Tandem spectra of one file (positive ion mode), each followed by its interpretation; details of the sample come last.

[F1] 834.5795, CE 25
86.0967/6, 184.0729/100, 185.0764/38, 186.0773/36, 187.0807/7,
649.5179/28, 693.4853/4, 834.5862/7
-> Probably PC 36:2;O3, C44H84NO11P, as [M+H]+. Eluted at 7.6 min.
Peaks:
- 86.0967 = C5H12N+
- 184.0729 = C5H15NO4P+
- 186.0773 = C8H12NO4+
- 834.5862 = C44H85NO11P+ (precursor)

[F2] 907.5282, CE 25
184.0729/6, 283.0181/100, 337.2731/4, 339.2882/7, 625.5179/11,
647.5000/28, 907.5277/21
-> Ion formula C47H81NaO13P+; adduct and structure open. Eluted at 7.6 min.

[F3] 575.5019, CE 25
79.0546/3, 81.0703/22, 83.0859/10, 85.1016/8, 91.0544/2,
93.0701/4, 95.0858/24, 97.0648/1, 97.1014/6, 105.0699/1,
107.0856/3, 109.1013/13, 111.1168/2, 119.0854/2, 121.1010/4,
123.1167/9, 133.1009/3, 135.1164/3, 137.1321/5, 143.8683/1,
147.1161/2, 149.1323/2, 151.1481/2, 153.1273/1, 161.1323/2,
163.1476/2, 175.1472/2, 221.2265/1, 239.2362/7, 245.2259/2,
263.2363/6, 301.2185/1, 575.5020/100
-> C37H67O4+; most likely C37H68O5 as [M+H-H2O]+. No structure assigned. Likely class: Glycerolipids. Eluted at 7.6 min.
Peaks:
- 79.0546 = C6H7+
- 81.0703 = C6H9+
- 83.0859 = C6H11+
- 85.1016 = C6H13+
- 91.0544 = C7H7+
- 93.0701 = C7H9+
- 95.0858 = C7H11+
- 97.0648 = C6H9O+
- 97.1014 = C7H13+
- 105.0699 = C8H9+
- 107.0856 = C8H11+
- 109.1013 = C8H13+
- 111.1168 = C8H15+
- 119.0854 = C9H11+
- 121.1010 = C9H13+
- 123.1167 = C9H15+
- 133.1009 = C10H13+
- 135.1164 = C10H15+
- 137.1321 = C10H17+
- 147.1161 = C11H15+
- 149.1323 = C11H17+
- 151.1481 = C11H19+
- 153.1273 = C10H17O+
- 161.1323 = C12H17+
- 163.1476 = C12H19+
- 221.2265 = C16H29+
- 245.2259 = C18H29+
- 263.2363 = C18H31O+
- 575.5020 = C37H67O4+ (precursor)

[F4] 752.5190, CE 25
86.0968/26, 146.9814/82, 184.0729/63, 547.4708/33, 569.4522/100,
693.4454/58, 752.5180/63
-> Ion formula C40H76NNaO8P+; adduct and structure open. Likely class: Glycerophospholipids. Eluted at 7.6 min.
Peaks:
- 86.0968 = C5H12N+
- 146.9814 = C2H5NaO4P+
- 693.4454 = C37H67NaO8P+
- 752.5180 = C40H76NNaO8P+ (precursor)

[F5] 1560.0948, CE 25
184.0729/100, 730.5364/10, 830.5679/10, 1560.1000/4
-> [2M+H]+ of PC 36:5, C44H78NO8P. Another ion of the same compound would help confirm this. Eluted at 7.6 min.
Peaks:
- 184.0729 = C5H15NO4P+
- 1560.1000 = C88H157N2O16P2+ (precursor)

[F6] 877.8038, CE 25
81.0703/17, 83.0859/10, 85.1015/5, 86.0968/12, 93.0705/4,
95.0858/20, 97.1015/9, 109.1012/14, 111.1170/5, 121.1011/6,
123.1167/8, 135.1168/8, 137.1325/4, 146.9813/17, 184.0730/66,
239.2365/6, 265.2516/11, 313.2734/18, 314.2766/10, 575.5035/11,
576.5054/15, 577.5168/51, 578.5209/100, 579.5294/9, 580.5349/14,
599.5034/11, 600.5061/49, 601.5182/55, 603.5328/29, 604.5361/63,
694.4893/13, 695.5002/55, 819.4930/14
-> Low-mass fragments fit 135.1168 C10H15+, 123.1167 C9H15+, 121.1011 C9H13+, 109.1012 C8H13+, 97.1015 C7H13+, 95.0858 C7H11+, 86.0968 C5H12N+, 85.1015 C6H13+, 83.0859 C6H11+, 81.0703 C6H9+. The spectrum may be mixed. Eluted at 7.7 min.

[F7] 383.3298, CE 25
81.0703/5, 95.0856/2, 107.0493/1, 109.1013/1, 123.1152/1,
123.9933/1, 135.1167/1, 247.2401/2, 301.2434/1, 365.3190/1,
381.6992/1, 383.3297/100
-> Ion formula C27H43O+; adduct and structure open. Likely class: Steroids and steroid derivatives. A better scan would help confirm this. Eluted at 7.7 min.
Peaks:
- 81.0703 = C6H9+
- 95.0856 = C7H11+
- 107.0493 = C7H7O+
- 109.1013 = C8H13+
- 135.1167 = C10H15+
- 383.3297 = C27H43O+ (precursor)
Structure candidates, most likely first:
- 0.43 3,5-cholestadien-7-one, CC(C)CCCC(C)C1CCC2C3C(=O)C=C4C=CCCC4(C)C3CCC12C as [M+H]+
- 0.12 7-Oxocholesterol, CC(C)CCCC(C)C1CCC2C3C(=O)C=C4CC(O)CCC4(C)C3CCC12C as [M+H-H2O]+
- 0.07 CC(C)CCCC(C)C1CCC2C3C(C=O)=C4C=CCCC4(C)C3CCC12C as [M+H]+
- 0.05 CC1=C(C#CC2=CCCC3(C)C2CCC3C(C)CCCC(C)C)CC(O)CC1 as [M+H]+
- 0.03 CC(C)CCCC(C)C1CCC2C3CC(=O)C4=CC=CCC4(C)C3CCC12C as [M+H]+
- 0.30 not listed

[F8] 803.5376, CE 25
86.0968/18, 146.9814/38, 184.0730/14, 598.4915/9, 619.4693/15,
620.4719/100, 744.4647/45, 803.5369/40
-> Probably PC 36:5, C44H78NO8P, as [M+Na]+. What was isolated is the M+1 isotope of that ion. Eluted at 7.7 min.

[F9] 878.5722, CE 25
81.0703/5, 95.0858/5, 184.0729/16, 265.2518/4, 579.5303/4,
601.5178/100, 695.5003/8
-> C45H85NO13P+; most likely C45H81O13P as [M+NH4]+. No structure assigned. Eluted at 7.7 min.
Peaks:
- 81.0703 = C6H9+
- 95.0858 = C7H11+
- 184.0729 = C5H15NO4P+
- 601.5178 = C39H69O4+
- 695.5003 = C40H72O7P+

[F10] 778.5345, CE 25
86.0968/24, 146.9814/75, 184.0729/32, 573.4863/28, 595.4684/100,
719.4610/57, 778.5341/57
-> Tentative composition C42H78NNaO8P+. Likely class: Glycerophospholipids. Eluted at 7.7 min.
Peaks:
- 86.0968 = C5H12N+
- 146.9814 = C2H5NaO4P+
- 719.4610 = C39H69NaO8P+
- 778.5341 = C42H78NNaO8P+ (precursor)

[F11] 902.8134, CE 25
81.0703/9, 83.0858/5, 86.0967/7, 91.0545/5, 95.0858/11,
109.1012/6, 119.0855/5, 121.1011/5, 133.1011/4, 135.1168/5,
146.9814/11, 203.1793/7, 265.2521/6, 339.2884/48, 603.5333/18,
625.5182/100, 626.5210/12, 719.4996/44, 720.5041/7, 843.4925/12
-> Tentative composition C57H108NO6+. Much of the strong signal is not assigned to this ion. The spectrum may be mixed. Eluted at 7.7 min.

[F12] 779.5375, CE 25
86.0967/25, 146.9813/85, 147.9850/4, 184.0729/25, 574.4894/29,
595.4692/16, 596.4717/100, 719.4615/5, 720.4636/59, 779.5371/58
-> Probably PC 34:3, C42H78NO8P, as [M+Na]+. What was isolated is the M+1 isotope of that ion. Eluted at 7.7 min.

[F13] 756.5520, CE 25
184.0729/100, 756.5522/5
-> C42H79NO8P+; most likely C42H78NO8P as [M+H]+. No structure assigned. Likely class: Glycerophospholipids. Eluted at 7.8 min.
Peaks:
- 184.0729 = C5H15NO4P+
- 756.5522 = C42H79NO8P+ (precursor)

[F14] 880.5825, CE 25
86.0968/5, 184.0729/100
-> Tentative composition C52H83NO8P+. Eluted at 7.8 min.
Peaks:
- 86.0968 = C5H12N+
- 184.0729 = C5H15NO4P+

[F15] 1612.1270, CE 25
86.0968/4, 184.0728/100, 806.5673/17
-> Probably PC 38:6, C46H80NO8P, as [2M+H]+. Another ion of the same compound would help confirm this. Eluted at 7.8 min.
Peaks:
- 86.0968 = C5H12N+
- 184.0728 = C5H15NO4P+

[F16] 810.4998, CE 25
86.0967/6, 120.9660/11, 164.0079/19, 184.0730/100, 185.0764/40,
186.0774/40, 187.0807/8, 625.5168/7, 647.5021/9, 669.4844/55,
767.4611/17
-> Tentative composition C45H74NNaO8P+. Likely class: Glycerophospholipids. Another ion of the same compound would help confirm this. The spectrum may be mixed. Eluted at 7.8 min.
Peaks:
- 86.0967 = C5H12N+
- 164.0079 = C2H8NNaO4P+
- 186.0774 = C8H12NO4+
- 625.5168 = C39H70NaO4+
- 767.4611 = C43H69NaO8P+

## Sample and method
Species: Mus musculus
MS platform: Thermo Q Exactive Plus Orbitrap
Time: 3 h NAC
Material: liver
Method: positive mode, reversed phase C18
Treatment: 24 h fasting then N-acetylcysteine
Genotype: wild type
This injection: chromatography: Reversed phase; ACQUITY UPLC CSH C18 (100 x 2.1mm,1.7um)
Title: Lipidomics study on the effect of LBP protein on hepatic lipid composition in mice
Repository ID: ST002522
